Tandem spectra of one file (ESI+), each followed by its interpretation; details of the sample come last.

MsmsSpectrum(spectrum_id="F1", precursor_mz=314.2703, mz=[88.113,91.056,121.102,149.023,149.095,150.027,233.225,243.211,261.222,279.232,297.166,297.202,297.241,314.270], y=[16.1,10.9,7.6,11.9,6.1,8.2,6.5,16.4,22.5,100.0,8.0,8.8,75.6,65.8], annotation=["","","C9H13+","","C10H13O+","","C17H29+ loss of CH7NO3","C18H27+ loss of H9NO3","C18H29O+ loss of 2 H2O + NH3","C18H31O2+ loss of H2O + NH3","","","C18H33O3+ loss of NH3","C18H36NO3+ (precursor)"])
Call: Ion C18H36NO3+, likely [M+NH4]+ of C18H32O3; structure open. RT 802 s.

MsmsSpectrum(spectrum_id="F2", precursor_mz=772.6911, mz=[161.132,243.211,369.351,657.579,772.696], y=[2.5,2.7,100.0,2.0,69.0], annotation=["","","C27H45+","","C53H90NO2+ (precursor)"])
Call: Likely the lipid CE 26:5 (C53H86O2, [M+NH4]+). RT 668 s.

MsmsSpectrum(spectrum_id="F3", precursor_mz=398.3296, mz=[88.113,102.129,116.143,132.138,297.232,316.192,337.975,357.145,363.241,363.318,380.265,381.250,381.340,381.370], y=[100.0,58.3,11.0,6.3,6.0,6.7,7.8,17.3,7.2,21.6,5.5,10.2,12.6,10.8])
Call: Fragments with one fitting formula: 132.138 C7H18NO+, 116.143 C7H18N+, 102.129 C6H16N+. RT 817 s.

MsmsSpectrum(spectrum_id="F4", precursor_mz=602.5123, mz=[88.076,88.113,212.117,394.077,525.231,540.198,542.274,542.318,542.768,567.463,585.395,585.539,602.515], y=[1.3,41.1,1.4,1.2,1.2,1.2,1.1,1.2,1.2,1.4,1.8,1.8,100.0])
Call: Candidate ion formulas, none certain: C38H68NO4+ (score 0.34, explains 43%). Fragments with one fitting formula: 88.113 C5H14N+. RT 733 s.

MsmsSpectrum(spectrum_id="F5", precursor_mz=852.8424, mz=[523.510,537.515,551.538,565.552,579.569,593.585,607.599,817.664,835.809,852.833], y=[3.1,4.1,28.7,59.2,100.0,20.9,5.7,2.1,20.2,78.4], annotation=["","","C36H71O3+","C37H73O3+","C38H75O3+","C39H77O3+","C40H79O3+","","C54H107O5+ loss of NH3","C54H110NO5+ (precursor)"])
Call: Ion C54H110NO5+, likely [M+NH4]+ of C54H106O5; structure open. RT 671 s.

MsmsSpectrum(spectrum_id="F6", precursor_mz=328.2475, mz=[74.098,88.114,98.984,102.128,247.204,257.191,265.217,275.198,293.211,311.176,311.221,311.261,311.296,328.248], y=[6.1,39.5,6.3,10.9,6.9,5.5,5.9,27.7,64.1,16.9,77.1,5.7,21.4,100.0], annotation=["","","","","C17H27O+ loss of CH7NO3","C18H25O+ loss of H9NO3","C17H29O2+ loss of CH5NO2","C18H27O2+ loss of 2 H2O + NH3","C18H29O3+ loss of H2O + NH3","","C18H31O4+ loss of NH3","","","C18H34NO4+ (precursor)"])
Call: Best ion formula, uncertain: C18H34NO4+. RT 775 s.

MsmsSpectrum(spectrum_id="F7", precursor_mz=680.4720, mz=[439.202,495.265,551.327,607.388,663.452,680.475], y=[2.9,15.0,19.1,28.8,100.0,28.6], annotation=["","C30H40O4P+","C34H48O4P+","C38H56O4P+ loss of C4H11N","C42H64O4P+ loss of NH3","C42H67NO4P+ (precursor)"])
Call: [M+NH4]+ of C42H63O4P; probably Tris(2,4-di-tert-butylphenyl)phosphate, CC(C)(C)c1ccc(OP(=O)(Oc2ccc(C(C)(C)C)cc2C(C)(C)C)Oc2ccc(C(C)(C)C)cc2C(C)(C)C)c(C(C)(C)C)c1 or a near isomer. RT 769 s.
Chance of each structure for C42H63O4P [M+NH4]+: Tris(2,4-di-tert-butylphenyl)phosphate, CC(C)(C)c1ccc(OP(=O)(Oc2ccc(C(C)(C)C)cc2C(C)(C)C)Oc2ccc(C(C)(C)C)cc2C(C)(C)C)c(C(C)(C)C)c1 36%; tris(3,5-ditert-butylphenyl) phosphate, CC(C)(C)c1cc(OP(=O)(Oc2cc(C(C)(C)C)cc(C(C)(C)C)c2)Oc2cc(C(C)(C)C)cc(C(C)(C)C)c2)cc(C(C)(C)C)c1 4%; not listed 60%

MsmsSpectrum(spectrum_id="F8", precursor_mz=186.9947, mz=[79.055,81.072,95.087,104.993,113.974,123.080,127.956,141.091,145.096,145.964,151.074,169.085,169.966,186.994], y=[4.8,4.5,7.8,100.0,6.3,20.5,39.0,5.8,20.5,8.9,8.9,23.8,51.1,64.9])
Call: No annotation. RT 680 s.

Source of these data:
Source: Homo sapiens
Study design: Glioblastoma stem-like cells (GSC 8-11) were transduced with lentiviral shRNA against ACADM (two hairpins) or a scrambled control to see how lipid levels change when ACADM is knocked down. Each sample was split into four replicates for lipidomics.
Run details: material: cultured cells; genotype: ACADM knockdown (shACADM6); strain: GSC 8-11
Study: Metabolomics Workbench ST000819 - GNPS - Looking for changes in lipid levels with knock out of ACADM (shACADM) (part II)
